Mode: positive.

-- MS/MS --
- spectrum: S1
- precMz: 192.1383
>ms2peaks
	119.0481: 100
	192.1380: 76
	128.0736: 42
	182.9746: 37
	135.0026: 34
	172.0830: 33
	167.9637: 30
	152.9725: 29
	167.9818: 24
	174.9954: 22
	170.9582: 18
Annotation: Best ion formula, uncertain: C12H18NO+. Some main peaks are unassigned, so the spectrum may be mixed. Elutes at 382 s.

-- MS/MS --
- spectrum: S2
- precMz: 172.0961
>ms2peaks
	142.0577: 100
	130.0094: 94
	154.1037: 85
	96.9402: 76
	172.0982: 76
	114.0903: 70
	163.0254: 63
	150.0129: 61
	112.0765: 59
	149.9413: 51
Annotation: Best ion formula, uncertain: C8H14NO3+. A better scan would help confirm this. Some main peaks are unassigned, so the spectrum may be mixed. Elutes at 402 s.

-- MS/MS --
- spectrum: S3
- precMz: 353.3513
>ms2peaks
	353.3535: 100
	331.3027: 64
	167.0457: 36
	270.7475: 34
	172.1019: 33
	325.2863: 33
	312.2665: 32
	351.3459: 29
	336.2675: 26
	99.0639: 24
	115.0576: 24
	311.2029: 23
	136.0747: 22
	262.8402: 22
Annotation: Unassigned. Elutes at 403 s.

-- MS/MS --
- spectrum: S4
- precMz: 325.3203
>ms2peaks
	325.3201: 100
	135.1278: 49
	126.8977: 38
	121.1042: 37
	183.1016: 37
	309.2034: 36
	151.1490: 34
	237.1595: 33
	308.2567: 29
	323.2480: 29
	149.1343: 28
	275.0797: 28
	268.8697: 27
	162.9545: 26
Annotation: By mass alone: 151.1490 C11H19+. Elutes at 403 s.

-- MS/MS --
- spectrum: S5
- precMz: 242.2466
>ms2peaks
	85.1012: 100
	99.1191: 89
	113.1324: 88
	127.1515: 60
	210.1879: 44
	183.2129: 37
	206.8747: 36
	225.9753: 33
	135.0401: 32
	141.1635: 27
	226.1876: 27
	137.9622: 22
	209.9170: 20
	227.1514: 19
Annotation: Best ion formula, uncertain: C15H32NO+. A better scan would help confirm this. Some main peaks are unassigned, so the spectrum may be mixed. Elutes at 412 s.

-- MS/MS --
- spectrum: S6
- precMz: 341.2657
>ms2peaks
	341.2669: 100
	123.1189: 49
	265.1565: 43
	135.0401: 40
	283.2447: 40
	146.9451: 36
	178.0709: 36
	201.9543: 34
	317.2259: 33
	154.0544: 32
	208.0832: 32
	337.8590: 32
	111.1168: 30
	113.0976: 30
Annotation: By mass alone: 113.0976 C7H13O+, 111.1168 C8H15+. Elutes at 414 s.

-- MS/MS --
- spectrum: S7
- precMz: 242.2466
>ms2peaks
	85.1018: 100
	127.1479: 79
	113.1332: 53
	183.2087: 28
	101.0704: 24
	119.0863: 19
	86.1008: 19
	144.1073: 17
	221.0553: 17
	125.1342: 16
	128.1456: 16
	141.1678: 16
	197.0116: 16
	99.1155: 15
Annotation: Best ion formula, uncertain: C15H32NO+. A better scan would help confirm this. Elutes at 417 s.

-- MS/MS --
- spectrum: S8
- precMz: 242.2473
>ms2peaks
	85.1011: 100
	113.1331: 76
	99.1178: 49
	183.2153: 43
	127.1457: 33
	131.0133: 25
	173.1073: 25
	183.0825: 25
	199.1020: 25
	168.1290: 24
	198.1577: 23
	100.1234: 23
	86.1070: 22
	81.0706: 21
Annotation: Best ion formula, uncertain: C15H32NO+. A better scan would help confirm this. Some main peaks are unassigned, so the spectrum may be mixed. Elutes at 418 s.

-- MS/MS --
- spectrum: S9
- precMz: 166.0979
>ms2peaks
	124.0875: 100 C6H10N3+ loss of C2H2O
	166.0980: 88 C8H12N3O+ (precursor)
	124.0317: 15
	125.0833: 7
	126.0415: 7
Annotation: Ion C8H12N3O+, likely [M+H]+ of C8H11N3O; structure open. Estimated probability 0.85. Elutes at 432 s.
Structure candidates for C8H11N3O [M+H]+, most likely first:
- CC(=O)Nc1ccc(C)c(N)n1 (in silico) 7%
- CC(=O)Nc1nc(N)ccc1C (in silico) 3%
- CC(=O)Nc1cc(C)cc(N)n1 (in silico) 3%
- something else 87%

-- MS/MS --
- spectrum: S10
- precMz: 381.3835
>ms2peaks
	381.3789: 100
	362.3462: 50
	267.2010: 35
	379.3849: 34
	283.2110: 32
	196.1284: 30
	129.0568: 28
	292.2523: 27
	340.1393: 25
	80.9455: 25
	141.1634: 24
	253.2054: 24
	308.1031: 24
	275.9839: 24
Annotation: By mass alone: 141.1634 C10H21+. Elutes at 434 s.

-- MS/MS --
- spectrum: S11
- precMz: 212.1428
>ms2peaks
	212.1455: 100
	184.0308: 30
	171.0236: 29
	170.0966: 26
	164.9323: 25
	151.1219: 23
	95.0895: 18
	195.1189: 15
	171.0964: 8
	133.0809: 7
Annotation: Best ion formula, uncertain: C15H18N+. A better scan would help confirm this. Elutes at 436 s.

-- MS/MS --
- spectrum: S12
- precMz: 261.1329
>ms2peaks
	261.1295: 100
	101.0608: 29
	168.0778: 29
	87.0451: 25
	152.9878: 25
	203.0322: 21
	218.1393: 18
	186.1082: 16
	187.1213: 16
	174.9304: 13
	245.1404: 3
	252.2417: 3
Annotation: By mass alone: 87.0451 C4H7O2+. Ranked ion formulas (unconfirmed): C12H21O6+ (39% of fragment height). Elutes at 443 s.

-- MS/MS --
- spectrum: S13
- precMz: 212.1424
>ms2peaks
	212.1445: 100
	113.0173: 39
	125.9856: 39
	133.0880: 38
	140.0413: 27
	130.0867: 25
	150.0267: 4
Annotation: Best ion formula, uncertain: C15H18N+. A better scan would help confirm this. Elutes at 448 s.

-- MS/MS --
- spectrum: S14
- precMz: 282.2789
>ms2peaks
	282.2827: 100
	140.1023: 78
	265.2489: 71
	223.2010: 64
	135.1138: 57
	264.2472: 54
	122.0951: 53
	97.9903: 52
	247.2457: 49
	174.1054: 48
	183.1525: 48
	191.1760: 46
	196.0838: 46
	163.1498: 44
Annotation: Ion formula C18H36NO+; adduct and structure open. A better scan would help confirm this. Elutes at 452 s.

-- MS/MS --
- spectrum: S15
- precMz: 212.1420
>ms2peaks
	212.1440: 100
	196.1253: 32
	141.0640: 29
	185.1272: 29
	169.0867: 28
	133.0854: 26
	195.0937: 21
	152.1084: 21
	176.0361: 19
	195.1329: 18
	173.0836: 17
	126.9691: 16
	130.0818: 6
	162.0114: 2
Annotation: Best ion formula, uncertain: C15H18N+. A better scan would help confirm this. Some main peaks are unassigned, so the spectrum may be mixed. Elutes at 460 s.

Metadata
Listed for the study as a whole: Homo sapiens, environmental samples
Acquired on: maXis
Preparation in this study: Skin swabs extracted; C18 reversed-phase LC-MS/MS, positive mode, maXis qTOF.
Sample: method: C18 reversed-phase, positive mode, maXis
Project: Skin of the Hadza - C18-LC-MS/MS Positive Polarity
MassIVE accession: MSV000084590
